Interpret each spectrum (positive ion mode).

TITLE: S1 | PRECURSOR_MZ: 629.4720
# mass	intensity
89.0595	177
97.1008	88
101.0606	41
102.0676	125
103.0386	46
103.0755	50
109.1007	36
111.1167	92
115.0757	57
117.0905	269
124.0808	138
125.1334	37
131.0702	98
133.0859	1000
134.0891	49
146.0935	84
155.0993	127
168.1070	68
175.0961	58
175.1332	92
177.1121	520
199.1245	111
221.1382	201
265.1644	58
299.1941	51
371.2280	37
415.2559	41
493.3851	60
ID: By mass alone: 115.0757 C6H11O2+, 111.1167 C8H15+, 97.1008 C7H13+, 89.0595 C4H9O2+. Possible markers: 89.0595 (polyethylene glycol unit). Observed at 25.5 min.

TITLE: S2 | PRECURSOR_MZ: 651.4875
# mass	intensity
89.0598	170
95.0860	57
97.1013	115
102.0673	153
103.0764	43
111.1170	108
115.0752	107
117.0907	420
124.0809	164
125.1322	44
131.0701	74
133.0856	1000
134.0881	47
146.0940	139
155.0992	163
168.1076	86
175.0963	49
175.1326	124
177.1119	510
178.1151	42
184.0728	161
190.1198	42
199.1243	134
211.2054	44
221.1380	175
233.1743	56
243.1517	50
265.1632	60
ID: By mass alone: 111.1170 C8H15+, 97.1013 C7H13+, 95.0860 C7H11+, 89.0598 C4H9O2+. Possible markers: 89.0598 (polyethylene glycol unit). Observed at 25.5 min.

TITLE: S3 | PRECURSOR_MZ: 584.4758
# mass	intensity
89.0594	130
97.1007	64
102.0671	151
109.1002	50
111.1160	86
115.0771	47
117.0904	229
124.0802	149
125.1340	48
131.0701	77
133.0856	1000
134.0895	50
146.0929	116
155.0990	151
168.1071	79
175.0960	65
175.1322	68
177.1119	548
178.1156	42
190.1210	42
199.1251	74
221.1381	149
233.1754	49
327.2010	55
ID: [M+NH4]+ of C30H62O9; a weak lead is CCCCCCCCCCCCCCOCCOCCOCCOCCOCCOCCOCCOCCO or something close to it. Estimated probability 0.57. Observed at 25.8 min.
Fragment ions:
  89.0594 = C4H9O2+
  97.1007 = C7H13+
  109.1002 = C8H13+
  111.1160 = C8H15+
  117.0904 = C6H13O2+
  131.0701 = C6H11O3+
  175.0960 = C8H15O4+
  175.1322 = C9H19O3+
  177.1119 = C8H17O4+
  221.1381 = C10H21O5+
  233.1754 = C12H25O4+
  327.2010 = C14H31O8+
Chance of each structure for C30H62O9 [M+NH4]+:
  CCCCCCCCCCCCCCOCCOCCOCCOCCOCCOCCOCCOCCO: 0.57
  none of these: 0.43

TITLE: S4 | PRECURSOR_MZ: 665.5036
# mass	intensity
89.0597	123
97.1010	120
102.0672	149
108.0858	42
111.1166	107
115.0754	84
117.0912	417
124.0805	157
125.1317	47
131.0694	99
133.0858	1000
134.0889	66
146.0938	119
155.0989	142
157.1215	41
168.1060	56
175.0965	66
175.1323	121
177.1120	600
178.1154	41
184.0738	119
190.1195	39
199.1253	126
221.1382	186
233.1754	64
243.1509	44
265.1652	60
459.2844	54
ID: By mass alone: 111.1166 C8H15+, 97.1010 C7H13+, 89.0597 C4H9O2+. Observed at 25.9 min.

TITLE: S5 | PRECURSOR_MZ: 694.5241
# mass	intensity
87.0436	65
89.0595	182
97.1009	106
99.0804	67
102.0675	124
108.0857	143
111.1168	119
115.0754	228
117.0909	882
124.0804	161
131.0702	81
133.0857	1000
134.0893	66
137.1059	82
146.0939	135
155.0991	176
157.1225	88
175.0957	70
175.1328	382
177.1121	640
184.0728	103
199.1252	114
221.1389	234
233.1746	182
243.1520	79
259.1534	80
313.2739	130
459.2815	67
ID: By mass alone: 111.1168 C8H15+, 97.1009 C7H13+, 89.0595 C4H9O2+, 87.0436 C4H7O2+. Possible markers: 89.0595 (polyethylene glycol unit). Observed at 25.9 min.

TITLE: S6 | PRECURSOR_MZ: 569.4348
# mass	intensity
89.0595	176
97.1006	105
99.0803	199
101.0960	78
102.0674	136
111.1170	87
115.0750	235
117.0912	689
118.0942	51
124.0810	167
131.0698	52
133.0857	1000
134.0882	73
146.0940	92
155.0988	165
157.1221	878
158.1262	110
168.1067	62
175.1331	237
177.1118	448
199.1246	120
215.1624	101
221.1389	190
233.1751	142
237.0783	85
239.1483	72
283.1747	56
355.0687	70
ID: By mass alone: 111.1170 C8H15+, 97.1006 C7H13+, 89.0595 C4H9O2+. Possible markers: 89.0595 (polyethylene glycol unit). Observed at 26.0 min.

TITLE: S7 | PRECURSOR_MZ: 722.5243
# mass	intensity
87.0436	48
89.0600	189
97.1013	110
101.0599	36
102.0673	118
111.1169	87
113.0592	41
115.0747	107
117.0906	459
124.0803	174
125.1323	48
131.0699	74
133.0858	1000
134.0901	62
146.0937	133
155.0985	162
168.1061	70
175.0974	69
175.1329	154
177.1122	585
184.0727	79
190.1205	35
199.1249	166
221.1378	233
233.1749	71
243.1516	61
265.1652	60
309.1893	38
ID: By mass alone: 111.1169 C8H15+, 97.1013 C7H13+, 89.0600 C4H9O2+. Possible markers: 89.0600 (polyethylene glycol unit). Observed at 26.0 min.

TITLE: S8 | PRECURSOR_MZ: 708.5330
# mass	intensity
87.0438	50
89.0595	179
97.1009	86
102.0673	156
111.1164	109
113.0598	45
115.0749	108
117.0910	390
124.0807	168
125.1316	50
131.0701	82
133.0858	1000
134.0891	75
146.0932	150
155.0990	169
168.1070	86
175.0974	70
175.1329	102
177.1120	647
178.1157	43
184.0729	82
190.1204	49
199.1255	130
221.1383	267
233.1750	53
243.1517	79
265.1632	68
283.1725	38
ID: By mass alone: 111.1164 C8H15+, 97.1009 C7H13+, 89.0595 C4H9O2+. Possible markers: 89.0595 (polyethylene glycol unit). Observed at 26.0 min.

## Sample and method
Source given for the study: freshwater phytoplankton environmental sample
Instrument: impact
Sample metadata: material: plankton net biomass from pond surface water; extract: 75% methanol in water; setting: eutrophic fishpond; method: C18 reversed-phase, ESI positive, Bruker Impact HD QTOF
Project: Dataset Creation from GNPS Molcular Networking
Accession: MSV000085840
